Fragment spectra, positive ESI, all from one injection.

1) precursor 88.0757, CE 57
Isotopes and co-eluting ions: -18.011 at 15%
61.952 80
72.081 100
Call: Composition C4H10NO+; not identified further. This scan alone may not settle the call. Elutes at 482 s.

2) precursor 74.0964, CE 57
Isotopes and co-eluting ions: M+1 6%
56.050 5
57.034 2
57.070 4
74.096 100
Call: Ion formula probably C4H12N+. Elutes at 483 s.

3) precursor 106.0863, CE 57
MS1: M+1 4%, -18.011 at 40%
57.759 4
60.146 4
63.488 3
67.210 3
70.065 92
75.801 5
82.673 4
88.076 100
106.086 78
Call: [M+H]+ of C4H11NO2, probably Diethanolamine, OCCNCCO. Likely class: Organonitrogen compounds. Elutes at 484 s.
Possible structures for C4H11NO2 [M+H]+ (probability): Diethanolamine, OCCNCCO: 87% | none of these: 13%
Peak formulas, by exact mass: 70.065 C4H8N+ (2 H2O lost) | 88.076 C4H10NO+ (H2O lost) | 106.086 C4H12NO2+ precursor

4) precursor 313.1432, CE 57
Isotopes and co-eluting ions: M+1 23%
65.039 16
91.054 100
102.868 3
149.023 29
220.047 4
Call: [M+H]+ of C19H20O4; probably Benzyl butyl phthalate, CCCCOC(=O)c1ccccc1C(=O)OCc1ccccc1 or a near isomer. Likely class: Benzene and substituted derivatives. Elutes at 484 s.
Possible structures for C19H20O4 [M+H]+ (probability): Benzyl butyl phthalate, CCCCOC(=O)c1ccccc1C(=O)OCc1ccccc1: 84% | none of these: 16%
Peak formulas, by exact mass: 65.039 C5H5+ | 91.054 C7H7+ | 149.023 C8H5O3+

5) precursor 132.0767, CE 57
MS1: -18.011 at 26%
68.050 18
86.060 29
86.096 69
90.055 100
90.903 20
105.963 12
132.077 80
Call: Tentatively Creatine, CN(CC(=O)O)C(=N)N or a related isomer (C4H9N3O2, [M+H]+). Elutes at 486 s.

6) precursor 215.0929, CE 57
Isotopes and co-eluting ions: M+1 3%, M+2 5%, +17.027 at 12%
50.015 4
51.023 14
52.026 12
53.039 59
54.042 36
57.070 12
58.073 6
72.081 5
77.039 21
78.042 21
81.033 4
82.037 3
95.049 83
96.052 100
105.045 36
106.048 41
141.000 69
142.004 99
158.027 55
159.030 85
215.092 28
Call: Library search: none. No confident formula. Neutral losses: C4H8 to 159.030. By mass alone: 105.045 C6H5N2+, 95.049 C6H7O+, 77.039 C6H5+, 57.070 C4H9+, 53.039 C4H5+, 51.023 C4H3+. Elutes at 486 s.

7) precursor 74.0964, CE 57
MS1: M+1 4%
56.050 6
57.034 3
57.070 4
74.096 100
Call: Ion formula probably C4H12N+. Elutes at 488 s.

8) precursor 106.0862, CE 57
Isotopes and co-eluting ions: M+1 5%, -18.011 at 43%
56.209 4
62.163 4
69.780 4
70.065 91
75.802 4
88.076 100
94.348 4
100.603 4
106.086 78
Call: [M+H]+ of C4H11NO2, probably Diethanolamine, OCCNCCO. Likely class: Organonitrogen compounds. Elutes at 488 s.
Possible structures for C4H11NO2 [M+H]+ (probability): Diethanolamine, OCCNCCO: 87% | none of these: 13%
Peak formulas, by exact mass: 70.065 C4H8N+ (2 H2O lost) | 88.076 C4H10NO+ (H2O lost) | 106.086 C4H12NO2+ precursor

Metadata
Mass spectrometer: Thermo Q Exactive HF hybrid Orbitrap
Run type: blank
Study: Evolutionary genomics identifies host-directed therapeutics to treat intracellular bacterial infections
